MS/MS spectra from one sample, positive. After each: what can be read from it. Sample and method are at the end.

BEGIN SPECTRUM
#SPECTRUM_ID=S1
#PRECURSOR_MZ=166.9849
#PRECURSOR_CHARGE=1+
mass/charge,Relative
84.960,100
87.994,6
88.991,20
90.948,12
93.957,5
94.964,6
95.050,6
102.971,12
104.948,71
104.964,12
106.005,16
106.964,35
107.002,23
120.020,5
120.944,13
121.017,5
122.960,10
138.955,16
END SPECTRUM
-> Likely inorganic or metal-containing ion. RT 9.8 min.

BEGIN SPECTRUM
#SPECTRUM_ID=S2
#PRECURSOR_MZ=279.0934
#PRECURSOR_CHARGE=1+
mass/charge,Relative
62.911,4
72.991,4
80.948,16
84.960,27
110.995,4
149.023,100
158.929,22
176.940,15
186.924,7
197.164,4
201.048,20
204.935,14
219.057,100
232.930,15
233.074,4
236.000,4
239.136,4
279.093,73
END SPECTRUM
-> Composition C18H16OP+; not identified further. Some main peaks are unassigned, so the spectrum may be mixed. RT 9.9 min.

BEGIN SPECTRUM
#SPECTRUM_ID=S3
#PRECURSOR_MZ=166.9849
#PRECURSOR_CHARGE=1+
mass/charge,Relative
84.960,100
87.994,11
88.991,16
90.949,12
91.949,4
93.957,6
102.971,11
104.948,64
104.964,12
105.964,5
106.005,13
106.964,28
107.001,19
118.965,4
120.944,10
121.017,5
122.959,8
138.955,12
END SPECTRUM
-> Likely inorganic or metal-containing ion. RT 9.6 min.

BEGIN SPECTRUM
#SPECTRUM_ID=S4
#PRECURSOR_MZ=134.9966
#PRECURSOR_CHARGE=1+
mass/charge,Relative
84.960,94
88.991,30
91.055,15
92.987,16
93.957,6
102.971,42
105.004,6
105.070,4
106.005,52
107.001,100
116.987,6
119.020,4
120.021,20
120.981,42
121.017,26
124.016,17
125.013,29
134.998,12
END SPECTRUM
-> Probably not a sample metabolite as such: calcium adduct ion, CaC2H7O4+. RT 9.7 min.

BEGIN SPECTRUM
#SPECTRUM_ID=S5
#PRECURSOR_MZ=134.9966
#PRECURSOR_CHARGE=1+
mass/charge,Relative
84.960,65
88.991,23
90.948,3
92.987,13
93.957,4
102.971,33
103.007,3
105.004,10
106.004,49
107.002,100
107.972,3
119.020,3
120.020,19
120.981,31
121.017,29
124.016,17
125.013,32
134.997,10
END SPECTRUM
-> Probably not a sample metabolite as such: calcium adduct ion, CaC2H7O4+. RT 9.8 min.

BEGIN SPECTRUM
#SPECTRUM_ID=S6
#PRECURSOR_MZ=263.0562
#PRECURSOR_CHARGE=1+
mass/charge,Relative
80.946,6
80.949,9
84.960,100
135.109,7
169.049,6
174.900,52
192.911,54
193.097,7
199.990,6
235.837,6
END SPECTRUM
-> Likely inorganic or metal-containing ion. RT 9.6 min.

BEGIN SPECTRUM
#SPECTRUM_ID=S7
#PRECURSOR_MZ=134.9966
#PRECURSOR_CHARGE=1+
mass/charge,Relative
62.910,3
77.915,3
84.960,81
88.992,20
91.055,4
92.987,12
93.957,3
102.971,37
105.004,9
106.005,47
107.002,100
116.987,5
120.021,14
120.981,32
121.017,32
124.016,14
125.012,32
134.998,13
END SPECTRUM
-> Probably not a sample metabolite as such: calcium adduct ion, CaC2H7O4+. RT 9.8 min.

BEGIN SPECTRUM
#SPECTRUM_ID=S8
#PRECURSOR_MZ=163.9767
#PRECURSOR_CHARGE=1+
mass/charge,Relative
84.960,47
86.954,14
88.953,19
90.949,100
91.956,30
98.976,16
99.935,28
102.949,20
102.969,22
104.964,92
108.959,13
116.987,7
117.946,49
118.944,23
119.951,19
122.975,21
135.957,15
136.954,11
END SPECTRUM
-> Likely inorganic or metal-containing ion. RT 9.7 min.

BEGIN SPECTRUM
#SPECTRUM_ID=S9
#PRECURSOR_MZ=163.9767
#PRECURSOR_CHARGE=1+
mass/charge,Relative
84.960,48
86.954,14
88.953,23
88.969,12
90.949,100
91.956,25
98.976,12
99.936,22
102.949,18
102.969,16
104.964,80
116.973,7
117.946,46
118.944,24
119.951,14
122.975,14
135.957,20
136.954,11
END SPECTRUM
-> Likely inorganic or metal-containing ion. RT 9.8 min.

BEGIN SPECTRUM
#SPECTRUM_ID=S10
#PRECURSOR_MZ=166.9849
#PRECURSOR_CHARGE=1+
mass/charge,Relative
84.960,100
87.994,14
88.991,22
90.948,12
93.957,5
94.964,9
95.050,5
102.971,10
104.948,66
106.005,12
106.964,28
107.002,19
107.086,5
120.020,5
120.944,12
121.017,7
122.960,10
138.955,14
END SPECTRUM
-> Likely inorganic or metal-containing ion. RT 9.7 min.

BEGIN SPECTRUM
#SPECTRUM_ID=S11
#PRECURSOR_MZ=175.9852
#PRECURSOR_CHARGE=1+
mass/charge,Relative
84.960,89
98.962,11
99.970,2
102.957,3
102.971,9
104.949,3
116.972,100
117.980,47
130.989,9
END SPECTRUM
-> Likely inorganic or metal-containing ion. RT 9.9 min.

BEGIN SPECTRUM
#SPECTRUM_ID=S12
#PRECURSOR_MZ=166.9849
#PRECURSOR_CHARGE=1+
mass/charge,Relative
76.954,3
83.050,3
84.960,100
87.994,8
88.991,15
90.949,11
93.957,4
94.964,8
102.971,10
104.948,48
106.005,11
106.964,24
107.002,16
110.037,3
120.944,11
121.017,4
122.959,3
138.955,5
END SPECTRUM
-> Likely inorganic or metal-containing ion. RT 9.5 min.

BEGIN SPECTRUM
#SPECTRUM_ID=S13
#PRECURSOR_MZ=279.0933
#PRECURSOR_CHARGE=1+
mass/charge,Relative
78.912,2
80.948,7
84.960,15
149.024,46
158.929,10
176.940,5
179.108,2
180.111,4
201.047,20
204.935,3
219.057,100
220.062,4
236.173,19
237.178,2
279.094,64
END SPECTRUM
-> Composition C18H16OP+; not identified further. Some main peaks are unassigned, so the spectrum may be mixed. RT 9.6 min.

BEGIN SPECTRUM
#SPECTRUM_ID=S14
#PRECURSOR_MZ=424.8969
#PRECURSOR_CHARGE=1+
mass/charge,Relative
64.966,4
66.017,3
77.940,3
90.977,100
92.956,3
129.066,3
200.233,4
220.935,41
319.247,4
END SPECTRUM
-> Likely inorganic or metal-containing ion. RT 9.8 min.

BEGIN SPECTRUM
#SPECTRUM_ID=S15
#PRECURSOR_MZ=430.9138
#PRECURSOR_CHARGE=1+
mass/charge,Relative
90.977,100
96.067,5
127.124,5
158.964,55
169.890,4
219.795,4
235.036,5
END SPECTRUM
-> Likely inorganic or metal-containing ion. RT 9.9 min.

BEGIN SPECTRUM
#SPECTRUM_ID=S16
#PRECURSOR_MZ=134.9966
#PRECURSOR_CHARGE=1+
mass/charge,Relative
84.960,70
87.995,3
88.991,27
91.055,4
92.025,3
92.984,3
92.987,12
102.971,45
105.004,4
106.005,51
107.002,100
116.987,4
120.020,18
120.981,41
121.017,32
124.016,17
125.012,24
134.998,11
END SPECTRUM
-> Probably not a sample metabolite as such: calcium adduct ion, CaC2H7O4+. RT 9.7 min.

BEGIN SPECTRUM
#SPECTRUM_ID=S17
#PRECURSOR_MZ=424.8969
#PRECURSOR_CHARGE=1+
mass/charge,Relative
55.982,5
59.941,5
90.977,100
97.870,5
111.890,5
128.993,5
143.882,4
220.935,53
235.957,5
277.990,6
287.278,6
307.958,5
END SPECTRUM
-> Likely inorganic or metal-containing ion. RT 9.7 min.

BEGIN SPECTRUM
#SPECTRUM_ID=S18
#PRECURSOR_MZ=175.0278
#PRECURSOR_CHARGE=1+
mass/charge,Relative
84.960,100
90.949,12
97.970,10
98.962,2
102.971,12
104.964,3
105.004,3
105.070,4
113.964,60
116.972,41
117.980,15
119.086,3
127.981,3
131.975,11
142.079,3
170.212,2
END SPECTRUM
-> Likely inorganic or metal-containing ion. RT 9.6 min.

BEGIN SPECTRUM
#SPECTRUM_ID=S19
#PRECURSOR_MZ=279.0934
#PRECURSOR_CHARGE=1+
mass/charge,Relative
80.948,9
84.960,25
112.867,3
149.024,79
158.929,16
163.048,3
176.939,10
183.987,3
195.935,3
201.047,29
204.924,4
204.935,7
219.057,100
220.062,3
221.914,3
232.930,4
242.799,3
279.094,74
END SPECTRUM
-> Composition C18H16OP+; not identified further. Some main peaks are unassigned, so the spectrum may be mixed. RT 9.6 min.

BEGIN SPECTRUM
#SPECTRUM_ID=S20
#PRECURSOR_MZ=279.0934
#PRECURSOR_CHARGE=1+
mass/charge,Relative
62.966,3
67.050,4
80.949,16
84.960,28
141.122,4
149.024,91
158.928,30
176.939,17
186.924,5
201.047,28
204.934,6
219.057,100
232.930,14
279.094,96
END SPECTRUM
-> Composition C18H16OP+; not identified further. Some main peaks are unassigned, so the spectrum may be mixed. RT 9.8 min.

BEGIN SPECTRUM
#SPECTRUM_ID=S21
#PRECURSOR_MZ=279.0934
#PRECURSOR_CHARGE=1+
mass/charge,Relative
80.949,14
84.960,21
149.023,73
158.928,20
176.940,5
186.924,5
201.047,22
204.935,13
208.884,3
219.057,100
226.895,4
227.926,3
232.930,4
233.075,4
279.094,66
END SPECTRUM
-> Composition C18H16OP+; not identified further. Some main peaks are unassigned, so the spectrum may be mixed. RT 9.7 min.

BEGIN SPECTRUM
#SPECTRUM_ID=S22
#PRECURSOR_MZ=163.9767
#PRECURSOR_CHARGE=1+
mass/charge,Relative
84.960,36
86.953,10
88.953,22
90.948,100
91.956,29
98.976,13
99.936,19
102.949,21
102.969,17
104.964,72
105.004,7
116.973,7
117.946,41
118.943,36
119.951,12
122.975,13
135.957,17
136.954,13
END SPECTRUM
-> Likely inorganic or metal-containing ion. RT 9.6 min.

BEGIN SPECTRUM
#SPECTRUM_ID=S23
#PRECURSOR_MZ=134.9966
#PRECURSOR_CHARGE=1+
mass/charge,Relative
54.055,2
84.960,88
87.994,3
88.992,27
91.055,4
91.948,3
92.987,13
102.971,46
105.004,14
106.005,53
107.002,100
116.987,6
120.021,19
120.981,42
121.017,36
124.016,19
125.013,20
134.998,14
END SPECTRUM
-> Probably not a sample metabolite as such: calcium adduct ion, CaC2H7O4+. RT 9.6 min.

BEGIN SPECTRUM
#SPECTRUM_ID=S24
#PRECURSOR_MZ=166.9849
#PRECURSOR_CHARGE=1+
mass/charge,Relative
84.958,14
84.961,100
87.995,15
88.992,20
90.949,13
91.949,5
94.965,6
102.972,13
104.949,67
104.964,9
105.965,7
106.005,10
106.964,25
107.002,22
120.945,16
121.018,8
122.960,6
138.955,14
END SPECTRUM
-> Likely inorganic or metal-containing ion. RT 9.9 min.

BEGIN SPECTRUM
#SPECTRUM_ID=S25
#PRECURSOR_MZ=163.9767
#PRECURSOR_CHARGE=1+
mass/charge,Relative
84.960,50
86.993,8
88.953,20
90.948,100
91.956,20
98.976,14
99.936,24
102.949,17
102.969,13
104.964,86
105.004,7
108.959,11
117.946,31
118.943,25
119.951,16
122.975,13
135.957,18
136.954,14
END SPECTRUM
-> Likely inorganic or metal-containing ion. RT 9.8 min.

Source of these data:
Instrument: Thermo Fusion
Run type: standard
Material: metabolite standards
Dataset: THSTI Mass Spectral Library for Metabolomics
Keywords: metabolomics, standards
Accession: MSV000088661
